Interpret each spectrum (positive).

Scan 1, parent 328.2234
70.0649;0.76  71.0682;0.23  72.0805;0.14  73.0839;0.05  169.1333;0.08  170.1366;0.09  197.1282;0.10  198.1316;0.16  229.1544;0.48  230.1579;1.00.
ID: Composition C16H30N3O4+; not identified further. It comes off at 4.3 min.
Fragment ions: 70.0649 C4H8N+ | 72.0805 C4H10N+ | 169.1333 C9H17N2O+ loss of C7H13NO3 | 197.1282 C10H17N2O2+ loss of C6H13NO2 | 229.1544 C11H21N2O3+ loss of C5H9NO

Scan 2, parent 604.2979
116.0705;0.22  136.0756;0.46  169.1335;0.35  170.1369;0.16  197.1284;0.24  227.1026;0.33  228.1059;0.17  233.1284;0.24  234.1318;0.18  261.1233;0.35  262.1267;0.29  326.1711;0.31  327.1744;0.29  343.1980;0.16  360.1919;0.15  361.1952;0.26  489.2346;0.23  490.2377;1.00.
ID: Composition C29H42N5O9+; not identified further. It comes off at 4.7 min.
Fragment ions: 116.0705 C5H10NO2+ | 136.0756 C8H10NO+ | 169.1335 C9H17N2O+ | 197.1284 C10H17N2O2+ | 227.1026 C10H15N2O4+ | 233.1284 C13H17N2O2+ | 261.1233 C14H17N2O3+ | 326.1711 C15H24N3O5+ | 327.1744 C24H23O+ | 343.1980 C15H27N4O5+ | 360.1919 C19H26N3O4+ | 489.2346 C24H33N4O7+ loss of C5H9NO2

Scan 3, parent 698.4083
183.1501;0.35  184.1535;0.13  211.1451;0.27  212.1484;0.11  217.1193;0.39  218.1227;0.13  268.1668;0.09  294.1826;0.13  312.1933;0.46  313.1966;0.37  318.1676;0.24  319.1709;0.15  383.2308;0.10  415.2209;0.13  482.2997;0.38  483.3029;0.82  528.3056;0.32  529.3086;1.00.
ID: C32H56N7O10+; most likely C32H55N7O10 as [M+H]+. No structure assigned. A better scan would help confirm this. It comes off at 5.1 min.
Fragment ions: 217.1193 C10H13N6+ | 294.1826 C17H26O4+• | 312.1933 C16H22N7+ | 313.1966 C12H29N2O7+ | 318.1676 C14H20N7O2+ | 483.3029 C20H43N4O9+ | 528.3056 C29H42N3O6+ loss of C3H14N4O4

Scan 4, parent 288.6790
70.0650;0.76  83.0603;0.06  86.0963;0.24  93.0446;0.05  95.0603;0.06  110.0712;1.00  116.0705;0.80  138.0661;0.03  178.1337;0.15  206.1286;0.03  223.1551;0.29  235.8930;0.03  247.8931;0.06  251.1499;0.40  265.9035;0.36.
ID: Fragments with one fitting formula: 86.0963 C5H12N+, 83.0603 C4H7N2+, 70.0650 C4H8N+. It comes off at 5.2 min.

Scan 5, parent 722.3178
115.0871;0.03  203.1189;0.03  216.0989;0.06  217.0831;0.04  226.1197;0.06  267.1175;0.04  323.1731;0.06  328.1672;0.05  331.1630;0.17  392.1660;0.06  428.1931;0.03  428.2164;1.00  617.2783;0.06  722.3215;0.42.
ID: Best ion formula, uncertain: C32H48N7O10S+. It comes off at 4.3 min.
Candidates for C32H47N7O10S [M+H]+, with the chance of each: CS(=O)CCC(N)C(=O)NC(Cc1ccccc1)C(=O)N1CCCC1C(=O)N1CCCC1C(=O)NC(CCC(N)=O)C(=O)NC(CO)C(=O)O (in silico), p=0.10 | other, p=0.90
Fragment ions: 216.0989 C9H10N7+ | 217.0831 C9H9N6O+ | 722.3215 precursor

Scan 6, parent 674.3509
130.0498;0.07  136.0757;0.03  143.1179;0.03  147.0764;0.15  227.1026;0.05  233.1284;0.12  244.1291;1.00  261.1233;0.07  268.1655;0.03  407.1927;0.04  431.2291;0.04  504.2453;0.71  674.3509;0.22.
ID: Tentatively CC(N)C(=O)NC(C(=O)N1CCCC1C(=O)NC(Cc1ccc(O)cc1)C(=O)N1CCCC1C(=O)NC(CCC(N)=O)C(=O)O)C(C)C or a related isomer (C32H47N7O9, [M+H]+). It comes off at 4.4 min.
Candidates for C32H47N7O9 [M+H]+, with the chance of each: CC(N)C(=O)NC(C(=O)N1CCCC1C(=O)NC(Cc1ccc(O)cc1)C(=O)N1CCCC1C(=O)NC(CCC(N)=O)C(=O)O)C(C)C, p=0.52 | other, p=0.48
Fragment ions: 130.0498 C5H8NO3+ | 147.0764 C5H11N2O3+ | 227.1026 C10H15N2O4+ | 233.1284 C13H17N2O2+ | 244.1291 C10H18N3O4+ | 261.1233 C14H17N2O3+ | 504.2453 C24H34N5O7+ loss of C8H14N2O2 | 674.3509 precursor

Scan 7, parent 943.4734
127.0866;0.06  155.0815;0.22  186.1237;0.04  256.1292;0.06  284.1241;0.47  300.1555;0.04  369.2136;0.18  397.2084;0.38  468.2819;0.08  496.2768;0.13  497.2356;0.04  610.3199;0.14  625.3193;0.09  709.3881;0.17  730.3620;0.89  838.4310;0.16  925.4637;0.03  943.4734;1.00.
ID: Best ion formula, uncertain: C40H67N10O16+. It comes off at 5.3 min.
Fragment ions: 127.0866 C6H11N2O+ | 155.0815 C7H11N2O2+ | 186.1237 C8H16N3O2+ | 256.1292 C11H18N3O4+ | 284.1241 C12H18N3O5+ | 625.3193 C28H45N6O10+ | 838.4310 C37H60N9O13+ loss of C3H7NO3 | 943.4734 precursor

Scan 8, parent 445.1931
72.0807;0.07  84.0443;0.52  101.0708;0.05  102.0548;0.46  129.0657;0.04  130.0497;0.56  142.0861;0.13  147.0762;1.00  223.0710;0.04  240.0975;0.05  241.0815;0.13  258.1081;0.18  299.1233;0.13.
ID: Probably not a sample metabolite as such: magnesium adduct ion, MgC16H36NO9Cl+. It comes off at 5.1 min.

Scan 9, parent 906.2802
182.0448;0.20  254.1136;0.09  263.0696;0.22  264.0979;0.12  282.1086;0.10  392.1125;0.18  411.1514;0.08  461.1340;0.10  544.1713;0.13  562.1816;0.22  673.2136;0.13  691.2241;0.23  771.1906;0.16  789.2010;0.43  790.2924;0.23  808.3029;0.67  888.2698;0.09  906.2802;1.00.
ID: Losses from the precursor: H2O to 888.2698, H3PO4 to 808.3029. It comes off at 4.5 min.

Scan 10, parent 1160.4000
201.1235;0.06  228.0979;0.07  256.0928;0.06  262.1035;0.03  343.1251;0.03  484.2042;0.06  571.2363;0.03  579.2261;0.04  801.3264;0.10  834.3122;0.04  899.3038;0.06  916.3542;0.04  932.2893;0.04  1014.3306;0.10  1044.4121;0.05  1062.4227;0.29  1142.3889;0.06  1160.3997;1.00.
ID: Losses from the precursor: H2O to 1142.3889, H3PO4 to 1062.4227. It comes off at 4.6 min.

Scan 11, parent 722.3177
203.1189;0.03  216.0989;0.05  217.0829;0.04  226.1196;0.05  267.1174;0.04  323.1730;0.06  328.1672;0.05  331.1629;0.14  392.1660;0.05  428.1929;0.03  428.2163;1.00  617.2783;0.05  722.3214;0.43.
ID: Best ion formula, uncertain: C32H48N7O10S+. It comes off at 4.8 min.
Candidates for C32H47N7O10S [M+H]+, with the chance of each: CS(=O)CCC(N)C(=O)NC(Cc1ccccc1)C(=O)N1CCCC1C(=O)N1CCCC1C(=O)NC(CCC(N)=O)C(=O)NC(CO)C(=O)O (in silico), p=0.10 | other, p=0.90
Fragment ions: 216.0989 C9H10N7+ | 217.0829 C9H9N6O+ | 722.3214 precursor

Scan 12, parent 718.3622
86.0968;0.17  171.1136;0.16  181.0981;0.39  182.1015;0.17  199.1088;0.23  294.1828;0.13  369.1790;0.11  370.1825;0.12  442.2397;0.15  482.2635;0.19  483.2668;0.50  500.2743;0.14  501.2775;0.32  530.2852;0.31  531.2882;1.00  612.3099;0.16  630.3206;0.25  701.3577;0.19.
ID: C30H52N7O13+; most likely C30H51N7O13 as [M+H]+. No structure assigned. A better scan would help confirm this. It comes off at 4.5 min.
Fragment ions: 86.0968 C5H12N+ | 171.1136 C8H15N2O2+ | 482.2635 C27H36N3O5+ | 500.2743 C27H38N3O6+ | 530.2852 C28H40N3O7+ loss of C2H12N4O6 | 612.3099 C24H46N5O13+ loss of C6H6N2 | 630.3206 C27H46N6O11+• | 701.3577 C30H51N7O12+•

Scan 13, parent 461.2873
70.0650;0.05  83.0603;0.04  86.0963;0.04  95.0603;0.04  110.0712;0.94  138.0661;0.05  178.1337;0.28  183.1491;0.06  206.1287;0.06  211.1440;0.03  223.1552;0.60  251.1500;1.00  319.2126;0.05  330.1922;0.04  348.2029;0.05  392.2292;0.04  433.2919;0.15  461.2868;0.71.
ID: Formula candidates: C23H37N6O4+ (100% of fragment height). Losses from the precursor: CO to 433.2919. Fragments with one fitting formula: 110.0712 C5H8N3+, 70.0650 C4H8N+. It comes off at 5.1 min.

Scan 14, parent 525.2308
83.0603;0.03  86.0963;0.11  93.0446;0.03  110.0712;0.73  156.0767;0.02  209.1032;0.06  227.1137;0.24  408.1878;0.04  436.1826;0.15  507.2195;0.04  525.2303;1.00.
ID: C22H33N6O9+; most likely C22H32N6O9 as [M+H]+. No structure assigned. It comes off at 4.4 min.
Fragment ions: 83.0603 C4H7N2+ | 86.0963 C5H12N+ | 110.0712 C5H8N3+ | 209.1032 C9H13N4O2+ | 227.1137 C9H15N4O3+ | 408.1878 C18H26N5O6+ loss of C4H7NO3 | 436.1826 C19H26N5O7+ loss of C3H7NO2 | 507.2195 C22H31N6O8+ loss of H2O | 525.2303 precursor

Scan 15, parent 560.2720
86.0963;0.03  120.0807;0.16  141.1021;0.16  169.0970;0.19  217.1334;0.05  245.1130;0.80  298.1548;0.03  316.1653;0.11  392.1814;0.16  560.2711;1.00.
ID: Likely CC(N)C(=O)N1CCCC1C(=O)NC(Cc1ccccc1)C(=O)N1CCCC1C(=O)NC(CCC(=O)O)C(=O)O or a close isomer (C27H37N5O8, [M+H]+). It comes off at 5.0 min.
Candidates for C27H37N5O8 [M+H]+, with the chance of each: CC(N)C(=O)N1CCCC1C(=O)NC(Cc1ccccc1)C(=O)N1CCCC1C(=O)NC(CCC(=O)O)C(=O)O, p=0.76 | other, p=0.24
Fragment ions: 120.0807 C8H10N+ | 141.1021 C7H13N2O+ | 169.0970 C8H13N2O2+ | 217.1334 C13H17N2O+ | 245.1130 C10H17N2O5+ | 316.1653 C17H22N3O3+ | 392.1814 C19H26N3O6+ loss of C8H12N2O2 | 560.2711 precursor

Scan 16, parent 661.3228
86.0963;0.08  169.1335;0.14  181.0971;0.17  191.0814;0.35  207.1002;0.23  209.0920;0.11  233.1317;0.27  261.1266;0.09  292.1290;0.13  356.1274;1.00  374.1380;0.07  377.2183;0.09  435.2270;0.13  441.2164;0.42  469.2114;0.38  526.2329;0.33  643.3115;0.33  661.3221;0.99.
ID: Formula candidates: C36H45N4O8+ (100% of fragment height). Losses from the precursor: H2O to 643.3115. Fragments with one fitting formula: 169.1335 C9H17N2O+, 86.0963 C5H12N+. It comes off at 5.4 min.

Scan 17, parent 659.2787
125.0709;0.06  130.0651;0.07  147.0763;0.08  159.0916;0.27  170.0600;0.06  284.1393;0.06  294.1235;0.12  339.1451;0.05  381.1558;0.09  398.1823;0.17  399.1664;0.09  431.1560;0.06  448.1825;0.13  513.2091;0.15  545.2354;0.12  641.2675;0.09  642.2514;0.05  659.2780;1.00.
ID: Likely NC(=O)CCC(NC(=O)C(CC(=O)O)NC(=O)C(Cc1c[nH]c2ccccc12)NC(=O)C1CCCN1C(=O)C(N)CC(N)=O)C(=O)O or a close isomer (C29H38N8O10, [M+H]+). Likely class: Polypeptides. It comes off at 4.4 min.
Candidates for C29H38N8O10 [M+H]+, with the chance of each: NC(=O)CCC(NC(=O)C(CC(=O)O)NC(=O)C(Cc1c[nH]c2ccccc12)NC(=O)C1CCCN1C(=O)C(N)CC(N)=O)C(=O)O, p=0.72 | other, p=0.28
Fragment ions: 125.0709 C6H9N2O+ | 130.0651 C9H8N+ | 147.0763 C5H11N2O3+ | 159.0916 C10H11N2+ | 170.0600 C11H8NO+ | 284.1393 C16H18N3O2+ | 294.1235 C17H16N3O2+ | 339.1451 C18H19N4O3+ | 381.1558 C20H21N4O4+ | 398.1823 C20H24N5O4+ | 399.1664 C20H23N4O5+ | 431.1560 C20H23N4O7+ | 448.1825 C20H26N5O7+ | 513.2091 C24H29N6O7+ loss of C5H10N2O3 | 545.2354 C25H33N6O8+ loss of C4H6N2O2 | 641.2675 C29H37N8O9+ loss of H2O | 642.2514 C29H36N7O10+ loss of NH3 | 659.2780 precursor

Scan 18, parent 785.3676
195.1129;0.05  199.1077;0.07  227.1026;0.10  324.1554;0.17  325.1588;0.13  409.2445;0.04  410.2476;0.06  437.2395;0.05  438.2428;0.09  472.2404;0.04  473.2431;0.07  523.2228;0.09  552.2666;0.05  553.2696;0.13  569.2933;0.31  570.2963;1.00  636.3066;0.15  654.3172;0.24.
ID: Best ion formula, uncertain: C33H53N8O14+. It comes off at 4.2 min.
Fragment ions: 195.1129 C10H15N2O2+ | 199.1077 C9H15N2O3+ | 227.1026 C10H15N2O4+ | 324.1554 C15H22N3O5+ | 325.1588 C24H21O+ | 472.2404 C20H34N5O8+ | 552.2666 C25H38N5O9+ | 569.2933 C25H41N6O9+

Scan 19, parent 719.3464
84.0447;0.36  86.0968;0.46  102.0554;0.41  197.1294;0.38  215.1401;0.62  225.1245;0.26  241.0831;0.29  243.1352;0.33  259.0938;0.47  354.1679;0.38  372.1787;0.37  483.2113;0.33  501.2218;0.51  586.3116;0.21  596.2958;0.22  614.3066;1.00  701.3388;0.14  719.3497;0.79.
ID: Fragments with one fitting formula: 86.0968 C5H12N+, 84.0447 C4H6NO+. It comes off at 5.0 min.

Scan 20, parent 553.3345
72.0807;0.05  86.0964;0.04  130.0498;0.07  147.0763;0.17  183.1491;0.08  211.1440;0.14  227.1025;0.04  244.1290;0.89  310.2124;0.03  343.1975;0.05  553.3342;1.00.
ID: Tentatively CC(C)CC(N)C(=O)N1CCCC1C(=O)NC(C(=O)N1CCCC1C(=O)NC(CCC(N)=O)C(=O)O)C(C)C or a related isomer (C26H44N6O7, [M+H]+). It comes off at 4.8 min.
Candidates for C26H44N6O7 [M+H]+, with the chance of each: CC(C)CC(N)C(=O)N1CCCC1C(=O)NC(C(=O)N1CCCC1C(=O)NC(CCC(N)=O)C(=O)O)C(C)C, p=0.53 | CCC(C)C(N)C(=O)N1CCCC1C(=O)NC(C(=O)N1CCCC1C(=O)NC(CCC(N)=O)C(=O)O)C(C)C (in silico), p=0.07 | other, p=0.40
Fragment ions: 72.0807 C4H10N+ | 86.0964 C5H12N+ | 130.0498 C5H8NO3+ | 147.0763 C5H11N2O3+ | 183.1491 C10H19N2O+ | 211.1440 C11H19N2O2+ | 227.1025 C10H15N2O4+ | 244.1290 C10H18N3O4+ | 343.1975 C15H27N4O5+ | 553.3342 precursor

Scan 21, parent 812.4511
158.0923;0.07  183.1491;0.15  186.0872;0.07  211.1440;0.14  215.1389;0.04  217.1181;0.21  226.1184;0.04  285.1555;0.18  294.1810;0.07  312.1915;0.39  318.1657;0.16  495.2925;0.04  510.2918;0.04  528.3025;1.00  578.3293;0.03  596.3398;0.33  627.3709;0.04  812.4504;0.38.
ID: C36H62N9O12+; most likely C36H61N9O12 as [M+H]+. No structure assigned. Likely class: Polypeptides. It comes off at 5.2 min.
Fragment ions: 158.0923 C6H12N3O2+ | 183.1491 C10H19N2O+ | 186.0872 C7H12N3O3+ | 211.1440 C11H19N2O2+ | 217.1181 C9H17N2O4+ | 226.1184 C10H16N3O3+ | 285.1555 C12H21N4O4+ | 294.1810 C15H24N3O3+ | 312.1915 C15H26N3O4+ | 318.1657 C13H24N3O6+ | 812.4504 precursor

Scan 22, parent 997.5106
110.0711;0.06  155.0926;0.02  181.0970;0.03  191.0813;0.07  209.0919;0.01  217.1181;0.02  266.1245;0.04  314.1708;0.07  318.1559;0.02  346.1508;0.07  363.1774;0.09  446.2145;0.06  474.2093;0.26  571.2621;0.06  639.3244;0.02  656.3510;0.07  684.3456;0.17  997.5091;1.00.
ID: C46H69N12O13+; most likely C46H68N12O13 as [M+H]+. No structure assigned. It comes off at 5.1 min.
Candidates for C46H68N12O13 [M+H]+, with the chance of each: CC(C)CC(NC(=O)C1CCCN1C(=O)C(CCC(N)=O)NC(=O)C(Cc1cnc[nH]1)NC(=O)C1CCCN1C(=O)C1CCC(=O)N1)C(=O)N1CCCC1C(=O)N1CCCC1C(=O)NC(C(=O)O)C(C)O (in silico), p=0.08 | CCC(C)C(NC(=O)C1CCCN1C(=O)C(CCC(N)=O)NC(=O)C(Cc1cnc[nH]1)NC(=O)C1CCCN1C(=O)C1CCC(=O)N1)C(=O)N1CCCC1C(=O)N1CCCC1C(=O)NC(C(=O)O)C(C)O (in silico), p=0.03 | other, p=0.89
Fragment ions: 110.0711 C5H8N3+ | 155.0926 C6H11N4O+ | 181.0970 C9H13N2O2+ | 191.0813 C10H11N2O2+ | 209.0919 C10H13N2O3+ | 217.1181 C9H17N2O4+ | 266.1245 C11H16N5O3+ | 314.1708 C14H24N3O5+ | 318.1559 C15H20N5O3+ | 346.1508 C16H20N5O4+ | 363.1774 C16H23N6O4+ | 446.2145 C20H28N7O5+ | 474.2093 C21H28N7O6+ | 997.5091 precursor

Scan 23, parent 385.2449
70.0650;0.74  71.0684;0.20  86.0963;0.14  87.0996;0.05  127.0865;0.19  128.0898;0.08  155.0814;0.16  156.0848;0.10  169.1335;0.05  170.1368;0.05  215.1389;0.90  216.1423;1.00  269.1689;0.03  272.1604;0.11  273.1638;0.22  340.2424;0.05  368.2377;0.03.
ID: C18H33N4O5+; most likely C18H32N4O5 as [M+H]+. No structure assigned. It comes off at 4.5 min.
Candidates for C18H32N4O5 [M+H]+, with the chance of each: CC(C)CC(N)C(=O)NCC(=O)N1CCCC1C(=O)NC(C(=O)O)C(C)C (in silico), p=0.06 | CCC(C)C(N)C(=O)NCC(=O)N1CCCC1C(=O)NC(C(=O)O)C(C)C (in silico), p=0.04 | other, p=0.90
Fragment ions: 70.0650 C4H8N+ | 86.0963 C5H12N+ | 127.0865 C6H11N2O+ | 155.0814 C7H11N2O2+ | 169.1335 C9H17N2O+ | 215.1389 C10H19N2O3+ loss of C8H14N2O2 | 272.1604 C12H22N3O4+ loss of C6H11NO

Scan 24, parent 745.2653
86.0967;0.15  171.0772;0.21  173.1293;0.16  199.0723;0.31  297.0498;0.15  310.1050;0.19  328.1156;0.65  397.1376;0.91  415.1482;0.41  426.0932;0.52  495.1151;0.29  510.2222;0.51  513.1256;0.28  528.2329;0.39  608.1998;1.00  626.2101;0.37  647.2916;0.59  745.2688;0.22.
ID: Fragments with one fitting formula: 86.0967 C5H12N+. It comes off at 4.3 min.

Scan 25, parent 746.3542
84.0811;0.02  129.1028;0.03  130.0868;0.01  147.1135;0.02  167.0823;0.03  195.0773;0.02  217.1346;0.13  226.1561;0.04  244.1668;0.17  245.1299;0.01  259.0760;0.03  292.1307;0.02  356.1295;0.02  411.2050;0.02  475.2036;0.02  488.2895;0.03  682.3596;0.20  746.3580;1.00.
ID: C35H52N7O9S+; most likely C35H51N7O9S as [M+H]+. No structure assigned. It comes off at 4.9 min.
Candidates for C35H51N7O9S [M+H]+, with the chance of each: CS(=O)CCC(NC(=O)C1CCC(=O)N1)C(=O)N1CCCC1C(=O)NC(Cc1ccccc1)C(=O)N1CCCC1C(=O)NC(CCCCN)C(=O)O (in silico), p=0.21 | other, p=0.79
Fragment ions: 84.0811 C5H10N+ | 129.1028 C6H13N2O+ | 130.0868 C6H12NO2+ | 147.1135 C6H15N2O2+ | 167.0823 C8H11N2O2+ | 292.1307 C15H14N7+ | 746.3580 precursor

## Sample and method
Organism: Escherichia coli
Acquired on: Orbitrap Fusion Lumos
Preparation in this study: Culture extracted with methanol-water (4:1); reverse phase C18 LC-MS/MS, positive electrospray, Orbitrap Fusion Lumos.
Sample: genotype: expressing Bifidobacterium bile salt hydrolase; bile acid set: conjugated (TG); extract: methanol-water (4:1); treatment: untreated; material: bacterial culture; strain: BL21(DE3); method: C18 reverse phase, positive ESI, Orbitrap Fusion Lumos
Data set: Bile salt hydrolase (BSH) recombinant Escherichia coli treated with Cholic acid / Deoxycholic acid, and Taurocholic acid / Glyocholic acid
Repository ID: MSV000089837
